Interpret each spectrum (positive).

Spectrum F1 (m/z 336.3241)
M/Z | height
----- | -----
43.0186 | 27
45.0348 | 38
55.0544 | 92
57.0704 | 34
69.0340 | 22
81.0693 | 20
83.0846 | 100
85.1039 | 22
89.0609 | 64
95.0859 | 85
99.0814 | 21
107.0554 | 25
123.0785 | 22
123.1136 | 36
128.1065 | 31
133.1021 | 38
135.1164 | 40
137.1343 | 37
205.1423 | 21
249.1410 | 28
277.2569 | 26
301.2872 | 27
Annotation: Ion formula probably C22H42NO+. Confidence 0.83.
Peak formulas, by exact mass: m/z 43.0186 C2H3O+; m/z 45.0348 C2H5O+; m/z 55.0544 C4H7+; m/z 57.0704 C4H9+; m/z 69.0340 C4H5O+; m/z 81.0693 C6H9+; m/z 83.0846 C6H11+; m/z 95.0859 C7H11+; m/z 99.0814 C6H11O+; m/z 128.1065 C7H14NO+; m/z 133.1021 C10H13+; m/z 135.1164 C10H15+; m/z 301.2872 C22H37+

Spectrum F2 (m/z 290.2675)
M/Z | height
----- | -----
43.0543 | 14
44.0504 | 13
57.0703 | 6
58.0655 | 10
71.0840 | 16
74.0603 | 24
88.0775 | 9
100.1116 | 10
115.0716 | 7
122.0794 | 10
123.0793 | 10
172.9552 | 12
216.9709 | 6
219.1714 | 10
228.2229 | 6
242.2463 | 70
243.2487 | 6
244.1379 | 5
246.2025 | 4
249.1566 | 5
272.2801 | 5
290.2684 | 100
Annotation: Ion formula probably C16H36NO3+. Confidence 0.68.
Peak formulas, by exact mass: m/z 43.0543 C3H7+; m/z 44.0504 C2H6N+; m/z 57.0703 C4H9+; m/z 58.0655 C3H8N+; m/z 71.0840 C5H11+; m/z 74.0603 C3H8NO+; m/z 100.1116 C6H14N+; m/z 122.0794 C4H12NO3+; m/z 123.0793 C8H11O+; m/z 242.2463 C15H32NO+; m/z 290.2684 C16H36NO3+ (precursor)

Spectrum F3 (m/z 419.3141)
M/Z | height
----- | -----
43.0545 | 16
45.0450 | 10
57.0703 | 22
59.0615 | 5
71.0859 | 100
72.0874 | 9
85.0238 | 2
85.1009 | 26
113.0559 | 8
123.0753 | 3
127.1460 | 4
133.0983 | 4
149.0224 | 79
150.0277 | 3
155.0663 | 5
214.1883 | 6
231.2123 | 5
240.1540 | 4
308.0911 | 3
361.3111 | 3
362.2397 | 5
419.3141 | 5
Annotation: [M+H]+ of C26H42O4; a weak lead is Diisononyl phthalate, CC(C)CCCCCCOC(=O)c1ccccc1C(=O)OCCCCCCC(C)C or something close to it. Likely class: Benzene and substituted derivatives. Confidence 0.68.
Candidates for C26H42O4 [M+H]+, with the chance of each: Diisononyl phthalate, CC(C)CCCCCCOC(=O)c1ccccc1C(=O)OCCCCCCC(C)C (68%); Bis(3,5,5-trimethylhexyl) phthalate, CC(CCOC(=O)c1ccccc1C(=O)OCCC(C)CC(C)(C)C)CC(C)(C)C (8%); something else (24%)
Peak formulas, by exact mass: m/z 43.0545 C3H7+; m/z 57.0703 C4H9+; m/z 71.0859 C5H11+; m/z 85.1009 C6H13+; m/z 149.0224 C8H5O3+; m/z 231.2123 C17H27+; m/z 419.3141 C26H43O4+ (precursor)

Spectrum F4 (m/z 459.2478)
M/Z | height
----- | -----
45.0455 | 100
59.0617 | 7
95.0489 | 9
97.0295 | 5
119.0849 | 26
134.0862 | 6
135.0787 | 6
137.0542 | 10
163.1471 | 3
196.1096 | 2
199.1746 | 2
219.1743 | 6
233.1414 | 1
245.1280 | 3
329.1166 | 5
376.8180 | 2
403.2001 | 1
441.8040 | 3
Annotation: By mass alone: 97.0295 C5H5O2+, 59.0617 C2H7N2+. No confident formula. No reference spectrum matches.

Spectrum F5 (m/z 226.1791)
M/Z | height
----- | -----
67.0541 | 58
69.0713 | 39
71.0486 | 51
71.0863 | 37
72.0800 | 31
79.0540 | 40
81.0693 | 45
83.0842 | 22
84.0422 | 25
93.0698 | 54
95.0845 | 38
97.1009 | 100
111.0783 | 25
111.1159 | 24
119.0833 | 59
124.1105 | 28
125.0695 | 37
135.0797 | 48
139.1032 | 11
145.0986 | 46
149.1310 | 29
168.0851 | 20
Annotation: Ion formula probably C13H24NO2+. A better scan would help confirm this. Confidence 0.79.
Peak formulas, by exact mass: m/z 67.0541 C5H7+; m/z 69.0713 C5H9+; m/z 71.0486 C4H7O+; m/z 71.0863 C5H11+; m/z 72.0800 C4H10N+; m/z 79.0540 C6H7+; m/z 81.0693 C6H9+; m/z 83.0842 C6H11+; m/z 93.0698 C7H9+; m/z 95.0845 C7H11+; m/z 97.1009 C7H13+; m/z 111.1159 C8H15+; m/z 124.1105 C8H14N+; m/z 149.1310 C11H17+

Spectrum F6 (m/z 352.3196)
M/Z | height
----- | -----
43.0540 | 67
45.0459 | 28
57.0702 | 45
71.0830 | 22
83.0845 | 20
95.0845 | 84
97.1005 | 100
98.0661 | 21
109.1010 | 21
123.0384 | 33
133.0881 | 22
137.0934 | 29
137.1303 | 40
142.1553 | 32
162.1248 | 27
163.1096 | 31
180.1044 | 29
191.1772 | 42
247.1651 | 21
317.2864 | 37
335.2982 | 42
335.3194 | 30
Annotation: Ion formula probably C22H42NO2+.

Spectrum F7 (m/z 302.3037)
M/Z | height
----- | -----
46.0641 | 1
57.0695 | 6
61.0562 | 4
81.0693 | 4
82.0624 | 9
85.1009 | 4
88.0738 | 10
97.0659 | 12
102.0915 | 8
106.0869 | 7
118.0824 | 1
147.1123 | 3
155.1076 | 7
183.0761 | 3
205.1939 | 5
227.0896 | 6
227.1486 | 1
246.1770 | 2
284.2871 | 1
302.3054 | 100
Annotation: Ion formula probably C18H40NO2+.

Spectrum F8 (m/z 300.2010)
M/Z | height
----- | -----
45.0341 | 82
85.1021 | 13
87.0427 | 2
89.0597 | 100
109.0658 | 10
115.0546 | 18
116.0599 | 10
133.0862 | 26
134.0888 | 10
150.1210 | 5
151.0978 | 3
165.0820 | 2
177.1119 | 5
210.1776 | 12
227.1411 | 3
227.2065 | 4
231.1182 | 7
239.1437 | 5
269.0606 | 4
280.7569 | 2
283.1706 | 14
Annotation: Likely Hexaethylene glycol, OCCOCCOCCOCCOCCOCCO (C12H26O7, [M+NH4]+). Confidence 0.87.
Candidates for C12H26O7 [M+NH4]+, with the chance of each: Hexaethylene glycol, OCCOCCOCCOCCOCCOCCO (87%); something else (13%)
Peak formulas, by exact mass: m/z 45.0341 C2H5O+; m/z 85.1021 C6H13+; m/z 89.0597 C4H9O2+ (*CCOCCO); m/z 109.0658 C7H9O+; m/z 115.0546 C9H7+; m/z 133.0862 C6H13O3+ (*CCOCCOCCO)

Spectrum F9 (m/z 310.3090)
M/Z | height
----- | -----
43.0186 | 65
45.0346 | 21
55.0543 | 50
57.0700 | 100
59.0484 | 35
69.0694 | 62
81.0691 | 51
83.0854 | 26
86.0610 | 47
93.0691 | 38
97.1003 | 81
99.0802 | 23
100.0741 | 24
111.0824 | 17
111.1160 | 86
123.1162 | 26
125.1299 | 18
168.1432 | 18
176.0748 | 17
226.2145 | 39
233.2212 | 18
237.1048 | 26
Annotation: Ion formula probably C20H40NO+. Confidence 0.56.
Peak formulas, by exact mass: m/z 43.0186 C2H3O+; m/z 45.0346 C2H5O+; m/z 55.0543 C4H7+; m/z 57.0700 C4H9+; m/z 59.0484 C3H7O+; m/z 69.0694 C5H9+; m/z 81.0691 C6H9+; m/z 83.0854 C6H11+; m/z 86.0610 C4H8NO+; m/z 93.0691 C7H9+; m/z 97.1003 C7H13+; m/z 99.0802 C6H11O+; m/z 100.0741 C5H10NO+; m/z 111.1160 C8H15+; m/z 123.1162 C9H15+; m/z 226.2145 C14H28NO+

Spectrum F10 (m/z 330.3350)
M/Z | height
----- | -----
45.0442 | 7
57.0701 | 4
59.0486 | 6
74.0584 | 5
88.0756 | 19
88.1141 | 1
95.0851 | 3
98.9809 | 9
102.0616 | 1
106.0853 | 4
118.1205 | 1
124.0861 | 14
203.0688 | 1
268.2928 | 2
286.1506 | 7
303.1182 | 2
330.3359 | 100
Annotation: By mass alone: 106.0853 C4H12NO2+, 88.0756 C4H10NO+, 74.0584 C3H8NO+, 59.0486 C3H7O+, 57.0701 C4H9+. No confident formula. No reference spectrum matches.

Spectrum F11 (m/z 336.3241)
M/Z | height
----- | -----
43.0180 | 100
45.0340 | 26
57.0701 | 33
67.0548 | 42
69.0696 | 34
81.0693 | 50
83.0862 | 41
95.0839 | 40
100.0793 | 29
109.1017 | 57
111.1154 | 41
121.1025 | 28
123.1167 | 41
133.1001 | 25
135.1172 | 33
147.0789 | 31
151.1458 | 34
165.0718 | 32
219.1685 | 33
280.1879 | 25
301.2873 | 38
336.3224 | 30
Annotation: Ion formula probably C22H42NO+. This spectrum alone may not be enough to confirm it. Confidence 0.70.
Peak formulas, by exact mass: m/z 43.0180 C2H3O+; m/z 45.0340 C2H5O+; m/z 57.0701 C4H9+; m/z 67.0548 C5H7+; m/z 69.0696 C5H9+; m/z 81.0693 C6H9+; m/z 83.0862 C6H11+; m/z 95.0839 C7H11+; m/z 109.1017 C8H13+; m/z 111.1154 C8H15+; m/z 121.1025 C9H13+; m/z 123.1167 C9H15+; m/z 133.1001 C10H13+; m/z 135.1172 C10H15+; m/z 301.2873 C22H37+; m/z 336.3224 C22H42NO+ (precursor)

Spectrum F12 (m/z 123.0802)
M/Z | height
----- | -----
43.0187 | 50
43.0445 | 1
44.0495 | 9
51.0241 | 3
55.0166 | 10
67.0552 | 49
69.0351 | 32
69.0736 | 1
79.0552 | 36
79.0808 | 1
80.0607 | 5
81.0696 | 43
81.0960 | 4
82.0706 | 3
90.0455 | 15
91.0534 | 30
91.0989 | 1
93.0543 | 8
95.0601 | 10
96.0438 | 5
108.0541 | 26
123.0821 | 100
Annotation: Precursor loses CH4O to 91.0534, C2H2O to 81.0696. By mass alone: 79.0552 C6H7+, 69.0351 C4H5O+, 67.0552 C5H7+, 55.0166 C3H3O+, 51.0241 C4H3+, 43.0187 C2H3O+. No confident formula. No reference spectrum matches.

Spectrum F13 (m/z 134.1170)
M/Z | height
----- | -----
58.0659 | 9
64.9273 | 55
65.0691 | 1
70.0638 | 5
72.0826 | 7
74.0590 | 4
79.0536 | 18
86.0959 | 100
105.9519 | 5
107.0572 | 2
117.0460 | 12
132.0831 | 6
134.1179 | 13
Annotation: Ion formula probably C6H16NO2+. This spectrum alone may not be enough to confirm it. Confidence 0.77.
Peak formulas, by exact mass: m/z 58.0659 C3H8N+; m/z 70.0638 C4H8N+; m/z 74.0590 C3H8NO+; m/z 86.0959 C5H12N+; m/z 134.1179 C6H16NO2+ (precursor)

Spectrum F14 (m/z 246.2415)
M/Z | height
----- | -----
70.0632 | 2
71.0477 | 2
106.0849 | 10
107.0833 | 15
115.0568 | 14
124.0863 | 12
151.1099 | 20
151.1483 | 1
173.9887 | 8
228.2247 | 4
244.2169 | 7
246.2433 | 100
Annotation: Composition C14H32NO2+; not identified further. A better scan would help confirm this.

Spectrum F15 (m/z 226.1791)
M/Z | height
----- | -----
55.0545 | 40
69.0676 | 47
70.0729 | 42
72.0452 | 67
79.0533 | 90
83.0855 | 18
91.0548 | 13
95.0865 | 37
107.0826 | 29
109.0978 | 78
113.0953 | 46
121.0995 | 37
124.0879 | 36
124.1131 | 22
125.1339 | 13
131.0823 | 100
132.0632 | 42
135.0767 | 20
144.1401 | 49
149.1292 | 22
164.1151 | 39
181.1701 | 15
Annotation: Ion formula probably C13H24NO2+. Much of the strong signal is not assigned to this ion.

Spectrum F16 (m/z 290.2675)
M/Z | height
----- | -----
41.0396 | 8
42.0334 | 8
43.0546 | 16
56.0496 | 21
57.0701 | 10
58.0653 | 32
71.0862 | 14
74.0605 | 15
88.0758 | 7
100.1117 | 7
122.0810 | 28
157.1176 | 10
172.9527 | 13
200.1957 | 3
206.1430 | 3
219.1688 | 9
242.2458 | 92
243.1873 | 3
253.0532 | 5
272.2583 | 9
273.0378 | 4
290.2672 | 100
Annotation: [M+H]+ of C16H35NO3; a weak lead is N,N-bis(2-hydroxyethyl)dodecan-1-amine oxide, CCCCCCCCCCCC[N+]([O-])(CCO)CCO or something close to it. Likely class: Organonitrogen compounds. Confidence 0.64.
Candidates for C16H35NO3 [M+H]+, with the chance of each: N,N-bis(2-hydroxyethyl)dodecan-1-amine oxide, CCCCCCCCCCCC[N+]([O-])(CCO)CCO (64%); something else (36%)
Peak formulas, by exact mass: m/z 41.0396 C3H5+; m/z 42.0334 C2H4N+; m/z 43.0546 C3H7+; m/z 56.0496 C3H6N+; m/z 57.0701 C4H9+; m/z 58.0653 C3H8N+; m/z 71.0862 C5H11+; m/z 74.0605 C3H8NO+; m/z 88.0758 C4H10NO+; m/z 100.1117 C6H14N+; m/z 122.0810 C4H12NO3+; m/z 242.2458 C15H32NO+; m/z 272.2583 C16H34NO2+; m/z 290.2672 C16H36NO3+ (precursor)

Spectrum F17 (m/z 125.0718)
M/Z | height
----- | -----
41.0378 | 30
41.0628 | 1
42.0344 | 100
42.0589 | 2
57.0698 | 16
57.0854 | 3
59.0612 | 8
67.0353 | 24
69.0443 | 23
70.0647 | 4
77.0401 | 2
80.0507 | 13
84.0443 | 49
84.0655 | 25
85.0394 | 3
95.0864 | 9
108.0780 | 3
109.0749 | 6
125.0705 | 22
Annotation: Ion formula probably C6H9N2O+. Confidence 0.85.
Peak formulas, by exact mass: m/z 41.0378 C3H5+; m/z 42.0344 C2H4N+; m/z 57.0698 C4H9+; m/z 59.0612 C2H7N2+; m/z 69.0443 C3H5N2+; m/z 80.0507 C5H6N+; m/z 84.0443 C4H6NO+; m/z 125.0705 C6H9N2O+ (precursor)

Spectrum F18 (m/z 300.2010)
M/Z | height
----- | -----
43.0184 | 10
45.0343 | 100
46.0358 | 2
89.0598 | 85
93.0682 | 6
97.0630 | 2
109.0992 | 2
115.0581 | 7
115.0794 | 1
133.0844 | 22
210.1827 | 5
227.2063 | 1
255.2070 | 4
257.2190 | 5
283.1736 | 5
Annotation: Likely Hexaethylene glycol, OCCOCCOCCOCCOCCOCCO (C12H26O7, [M+NH4]+). Confidence 0.90.
Candidates for C12H26O7 [M+NH4]+, with the chance of each: Hexaethylene glycol, OCCOCCOCCOCCOCCOCCO (90%); something else (10%)
Peak formulas, by exact mass: m/z 43.0184 C2H3O+; m/z 45.0343 C2H5O+; m/z 89.0598 C4H9O2+ (*CCOCCO); m/z 93.0682 C7H9+; m/z 133.0844 C6H13O3+ (*CCOCCOCCO); m/z 283.1736 C12H27O7+

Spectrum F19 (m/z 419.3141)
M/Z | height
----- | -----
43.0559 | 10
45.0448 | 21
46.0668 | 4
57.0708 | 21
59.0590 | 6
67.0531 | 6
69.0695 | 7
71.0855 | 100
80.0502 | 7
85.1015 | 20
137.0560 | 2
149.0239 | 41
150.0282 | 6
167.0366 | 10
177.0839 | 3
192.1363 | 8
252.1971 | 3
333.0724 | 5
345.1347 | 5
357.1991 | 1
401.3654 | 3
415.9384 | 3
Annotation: Ion C26H43O4+, likely [M+H]+ of C26H42O4; structure open. Likely class: Benzene and substituted derivatives. Confidence 0.89.
Candidates for C26H42O4 [M+H]+, with the chance of each: Maxacalcitol, C=C1C(=CC=C2CCCC3(C)C2CCC3C(C)OCCC(C)(C)O)CC(O)CC1O (30%); Diisononyl phthalate, CC(C)CCCCCCOC(=O)c1ccccc1C(=O)OCCCCCCC(C)C (18%); Bis(3,5,5-trimethylhexyl) phthalate, CC(CCOC(=O)c1ccccc1C(=O)OCCC(C)CC(C)(C)C)CC(C)(C)C (7%); Octyl decyl phthalate, CCCCCCCCCCOC(=O)c1ccccc1C(=O)OCCCCCCCC (3%); CC(C)CCCCCCCOC(=O)c1ccccc1C(=O)OCCCCCC(C)C (3%); something else (39%)
Peak formulas, by exact mass: m/z 57.0708 C4H9+; m/z 67.0531 C5H7+; m/z 69.0695 C5H9+; m/z 71.0855 C5H11+; m/z 85.1015 C6H13+; m/z 149.0239 C8H5O3+

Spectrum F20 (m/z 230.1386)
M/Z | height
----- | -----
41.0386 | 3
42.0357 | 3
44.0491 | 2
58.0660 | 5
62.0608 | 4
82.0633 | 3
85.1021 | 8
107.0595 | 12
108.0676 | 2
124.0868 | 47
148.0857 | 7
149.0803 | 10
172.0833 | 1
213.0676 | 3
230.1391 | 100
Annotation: Ion formula probably C12H16N5+. Confidence 0.62.
Peak formulas, by exact mass: m/z 41.0386 C3H5+; m/z 58.0660 C3H8N+; m/z 85.1021 C6H13+; m/z 107.0595 C6H7N2+; m/z 124.0868 C6H10N3+; m/z 148.0857 C8H10N3+; m/z 230.1391 C12H16N5+ (precursor)

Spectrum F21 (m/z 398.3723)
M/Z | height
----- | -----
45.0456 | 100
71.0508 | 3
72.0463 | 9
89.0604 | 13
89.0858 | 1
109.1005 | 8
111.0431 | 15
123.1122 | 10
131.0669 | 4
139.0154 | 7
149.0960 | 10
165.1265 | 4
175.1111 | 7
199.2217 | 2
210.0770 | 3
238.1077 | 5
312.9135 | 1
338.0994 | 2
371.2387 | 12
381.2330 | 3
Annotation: By mass alone: 89.0604 C4H9O2+. Tentative formulas, best first: C23H48N3O2+, score 0.37. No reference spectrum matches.

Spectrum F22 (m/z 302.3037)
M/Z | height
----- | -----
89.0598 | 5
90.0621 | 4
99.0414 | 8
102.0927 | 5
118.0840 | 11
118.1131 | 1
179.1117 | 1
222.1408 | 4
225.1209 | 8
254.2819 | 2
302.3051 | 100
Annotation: Ion formula probably C18H40NO2+.

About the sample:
Organism or sample type: Homo sapiens
Mass spectrometer: 6545 Q-TOF LC/MS
Study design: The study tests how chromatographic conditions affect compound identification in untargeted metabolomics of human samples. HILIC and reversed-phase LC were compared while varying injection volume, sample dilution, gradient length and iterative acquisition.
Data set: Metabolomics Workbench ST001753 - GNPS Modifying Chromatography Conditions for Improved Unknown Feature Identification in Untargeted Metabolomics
